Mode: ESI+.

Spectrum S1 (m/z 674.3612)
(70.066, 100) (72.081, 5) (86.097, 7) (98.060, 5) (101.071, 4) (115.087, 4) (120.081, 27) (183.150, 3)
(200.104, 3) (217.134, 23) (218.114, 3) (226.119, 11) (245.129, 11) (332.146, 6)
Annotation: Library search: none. No formula scored well. Low-mass fragments fit 120.081 C8H10N+, 98.060 C5H8NO+, 86.097 C5H12N+, 70.066 C4H8N+. Often a marker: 120.081 (phenylalanine immonium), 70.066 (proline immonium); isomers are possible. RT 250 s.

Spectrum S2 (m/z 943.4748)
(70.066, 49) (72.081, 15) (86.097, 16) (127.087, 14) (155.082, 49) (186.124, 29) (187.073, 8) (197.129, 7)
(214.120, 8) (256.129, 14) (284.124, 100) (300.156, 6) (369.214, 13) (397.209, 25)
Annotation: Likely formula C40H66N10O16 ([M+H]+, ion C40H67N10O16+). RT 250 s.
Fragment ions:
m/z 70.066 C4H8N+
m/z 72.081 C4H10N+
m/z 86.097 C5H12N+
m/z 127.087 C6H11N2O+
m/z 155.082 C7H11N2O2+
m/z 186.124 C8H16N3O2+
m/z 197.129 C10H17N2O2+
m/z 256.129 C11H18N3O4+
m/z 284.124 C12H18N3O5+

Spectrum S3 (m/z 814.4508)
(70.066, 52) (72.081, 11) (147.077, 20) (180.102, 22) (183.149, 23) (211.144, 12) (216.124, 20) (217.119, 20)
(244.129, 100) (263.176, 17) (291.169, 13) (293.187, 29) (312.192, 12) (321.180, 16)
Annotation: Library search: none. No formula scored well. Low-mass fragments fit 147.077 C5H11N2O3+, 72.081 C4H10N+, 70.066 C4H8N+. Often a marker: 70.066 (proline immonium); isomers are possible. RT 250 s.

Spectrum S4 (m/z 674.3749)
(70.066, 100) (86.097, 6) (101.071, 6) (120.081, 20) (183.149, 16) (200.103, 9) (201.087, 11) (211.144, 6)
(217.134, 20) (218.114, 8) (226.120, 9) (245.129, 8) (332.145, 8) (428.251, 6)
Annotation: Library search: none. No formula scored well. Low-mass fragments fit 120.081 C8H10N+, 101.071 C4H9N2O+, 86.097 C5H12N+, 70.066 C4H8N+. Often a marker: 120.081 (phenylalanine immonium), 70.066 (proline immonium); isomers are possible. RT 252 s.

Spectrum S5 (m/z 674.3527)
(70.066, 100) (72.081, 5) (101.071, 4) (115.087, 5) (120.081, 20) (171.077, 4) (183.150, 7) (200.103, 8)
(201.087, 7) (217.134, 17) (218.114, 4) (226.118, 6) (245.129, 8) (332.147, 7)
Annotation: Tentatively CC(C)C(NC(=O)C(CO)NC(=O)C(CCC(N)=O)NC(=O)C1CCCN1C(=O)C1CCCN1C(=O)C(N)Cc1ccccc1)C(=O)O or a related isomer (C32H47N7O9, [M+H]+). A better scan would help confirm this. RT 253 s.
Chance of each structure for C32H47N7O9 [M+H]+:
CC(C)C(NC(=O)C(CO)NC(=O)C(CCC(N)=O)NC(=O)C1CCCN1C(=O)C1CCCN1C(=O)C(N)Cc1ccccc1)C(=O)O 19%
CC(N)C(=O)NC(C(=O)N1CCCC1C(=O)NC(Cc1ccc(O)cc1)C(=O)N1CCCC1C(=O)NC(CCC(N)=O)C(=O)O)C(C)C 4%
CC(C)C(NC(=O)C1CCCN1C(=O)C(N)Cc1ccccc1)C(=O)NC(CO)C(=O)N1CCCC1C(=O)NC(CCC(N)=O)C(=O)O (in silico) 3%
something else 74%
Fragment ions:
m/z 70.066 C4H8N+
m/z 72.081 C4H10N+
m/z 101.071 C4H9N2O+
m/z 115.087 C5H11N2O+
m/z 120.081 C8H10N+
m/z 171.077 C7H11N2O3+
m/z 183.150 C10H19N2O+
m/z 200.103 C8H14N3O3+
m/z 201.087 C8H13N2O4+
m/z 217.134 C13H17N2O+
m/z 218.114 C8H16N3O4+
m/z 226.118 C10H16N3O3+
m/z 245.129 C14H17N2O2+

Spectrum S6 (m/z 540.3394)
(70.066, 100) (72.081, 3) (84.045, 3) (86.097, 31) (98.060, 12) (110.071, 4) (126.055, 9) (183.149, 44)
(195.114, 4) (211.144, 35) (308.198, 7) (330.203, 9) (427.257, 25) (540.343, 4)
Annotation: Tentatively CCC(C)C(N)C(=O)N1CCCC1C(=O)N1CCCC1C(=O)NC(CC(C)C)C(=O)NC(C(=O)O)C(C)O or a related isomer (C26H45N5O7, [M+H]+). Likely class: Polypeptides. RT 255 s.
Chance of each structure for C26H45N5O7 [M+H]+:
CCC(C)C(N)C(=O)N1CCCC1C(=O)N1CCCC1C(=O)NC(CC(C)C)C(=O)NC(C(=O)O)C(C)O 28%
CCC(C)C(N)C(=O)N1CCCC1C(=O)N1CCCC1C(=O)NC(C(=O)NC(C(=O)O)C(C)O)C(C)CC (in silico) 3%
CC(C)CC(N)C(=O)N1CCCC1C(=O)N1CCCC1C(=O)NC(CC(C)C)C(=O)NC(C(=O)O)C(C)O (in silico) 3%
something else 66%
Fragment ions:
m/z 70.066 C4H8N+
m/z 86.097 C5H12N+
m/z 98.060 C5H8NO+
m/z 110.071 C5H8N3+
m/z 126.055 C6H8NO2+
m/z 183.149 C10H19N2O+
m/z 211.144 C11H19N2O2+
m/z 308.198 C16H26N3O3+
m/z 330.203 C15H28N3O5+
m/z 540.343 C26H46N5O7+ (precursor)

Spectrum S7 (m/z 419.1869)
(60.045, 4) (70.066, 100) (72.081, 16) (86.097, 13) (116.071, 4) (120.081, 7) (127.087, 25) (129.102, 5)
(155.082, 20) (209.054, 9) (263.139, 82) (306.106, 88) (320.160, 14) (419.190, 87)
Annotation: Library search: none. Ranked ion formulas (unconfirmed): C19H27N6O3S+ (93% of fragment height). Low-mass fragments fit 155.082 C7H11N2O2+, 129.102 C6H13N2O+, 127.087 C6H11N2O+, 120.081 C8H10N+, 86.097 C5H12N+, 72.081 C4H10N+, 70.066 C4H8N+. Often a marker: 70.066 (proline immonium); isomers are possible. RT 258 s.

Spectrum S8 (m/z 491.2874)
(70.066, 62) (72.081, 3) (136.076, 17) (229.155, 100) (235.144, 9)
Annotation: Ion formula probably C25H39N4O6+. RT 260 s.
Fragment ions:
m/z 70.066 C4H8N+
m/z 136.076 C8H10NO+
m/z 229.155 C11H21N2O3+
m/z 235.144 C13H19N2O2+

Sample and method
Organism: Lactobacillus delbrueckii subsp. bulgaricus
Acquired on: Q Exactive
Setting: anaerobic culture
Time: 120 h
Method: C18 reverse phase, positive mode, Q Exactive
Extract: methanol-water (1:1)
Medium: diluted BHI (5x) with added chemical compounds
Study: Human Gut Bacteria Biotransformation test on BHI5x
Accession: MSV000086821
